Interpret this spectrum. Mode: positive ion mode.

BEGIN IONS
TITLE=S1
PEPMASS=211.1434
167.060 999
140.049 852
98.059 483 C5H8NO+
211.144 476 C11H19N2O2+ (precursor)
138.128 397 C9H16N+
185.071 368
168.065 345
114.091 342 C6H12NO+
154.071 323
183.149 230 C10H19N2O+
97.075 204 C5H9N2+
151.086 181 C8H11N2O+
123.055 157 C6H7N2O+
106.064 150 C7H8N+
96.081 116 C6H10N+
179.118 114 C10H15N2O+
120.081 107
108.080 102 C7H10N+
130.062 100
103.053 95 C8H7+
105.070 91 C8H9+
206.101 90
END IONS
Ion formula probably C11H19N2O2+. Elutes at 223 s.
Ranked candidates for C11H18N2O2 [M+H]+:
- Cyclo(proline-leucine), CC(C)CC1NC(=O)C2CCCN2C1=O, p=0.30
- other, p=0.70

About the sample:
Species: Photorhabdus or Xenorhabdus
Acquired on: impact
Preparation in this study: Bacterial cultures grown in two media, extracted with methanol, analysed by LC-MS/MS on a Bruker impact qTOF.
Extract: methanol
Method: Bruker impact qTOF LC-MS/MS
Material: bacterial culture extract
Data set: PhotoXeno Thai screen
Accession: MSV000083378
